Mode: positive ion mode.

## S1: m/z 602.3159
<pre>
86.0922, int 9999
101.0672, int 6913
357.1743, int 5200
228.1346, int 5048 (C10H18N3O3+)
356.1927, int 4860
205.0999, int 4343 (C16H13+)
129.0997, int 3901
157.0960, int 3745 (C7H13N2O2+)
84.0397, int 3420
200.1384, int 3298 (C9H18N3O2+)
241.0807, int 3017 (C10H13N2O5+)
229.1176, int 2995 (C10H17N2O4+)
201.1214, int 2942
110.0670, int 2700
118.0830, int 2553
258.1067, int 2531
132.0989, int 2500
242.1511, int 2368
213.0885, int 2298 (C10H9N6+)
215.1397, int 2229 (C10H19N2O3+)
245.1571, int 2190
173.1275, int 2152 (C8H17N2O2+)
84.0762, int 2120
244.0962, int 2097 (C14H14NO3+)
294.1453, int 1997
102.0502, int 1966
240.0975, int 1935
171.1096, int 1904
</pre>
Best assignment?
Tentative composition C25H44N7O10+. This spectrum alone may not be enough to confirm it. Eluted at 3.3 min.

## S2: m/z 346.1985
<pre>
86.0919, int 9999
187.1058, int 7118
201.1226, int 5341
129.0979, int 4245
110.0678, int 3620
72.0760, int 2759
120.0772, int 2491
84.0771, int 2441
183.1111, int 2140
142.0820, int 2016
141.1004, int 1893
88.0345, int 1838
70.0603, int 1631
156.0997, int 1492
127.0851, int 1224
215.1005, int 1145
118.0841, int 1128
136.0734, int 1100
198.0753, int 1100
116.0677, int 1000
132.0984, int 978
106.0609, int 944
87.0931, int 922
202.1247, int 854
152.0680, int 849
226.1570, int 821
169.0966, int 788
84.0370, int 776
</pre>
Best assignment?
The ion is C15H28N3O6+. This scan alone may not settle the call. Some main peaks are unassigned, so the spectrum may be mixed. Eluted at 3.2 min.

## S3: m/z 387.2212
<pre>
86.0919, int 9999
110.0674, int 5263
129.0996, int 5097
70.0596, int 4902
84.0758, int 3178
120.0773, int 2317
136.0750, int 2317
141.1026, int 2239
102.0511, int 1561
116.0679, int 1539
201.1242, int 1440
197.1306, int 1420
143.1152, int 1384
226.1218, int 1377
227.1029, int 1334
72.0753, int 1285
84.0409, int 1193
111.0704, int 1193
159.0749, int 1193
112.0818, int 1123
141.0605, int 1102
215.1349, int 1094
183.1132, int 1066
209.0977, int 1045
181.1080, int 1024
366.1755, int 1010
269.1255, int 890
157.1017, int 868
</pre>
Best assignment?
Fragments with one fitting formula: 157.1017 C12H13+, 141.1026 C7H13N2O+. Eluted at 3.2 min.

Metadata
Species: Homo sapiens
Mass spectrometer: maXis
Clinical group: cystic fibrosis
Material: sputum
Extract: ethyl acetate and methanol
Method: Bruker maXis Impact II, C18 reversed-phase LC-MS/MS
Dataset: Longitudinal CF Sputum Samples
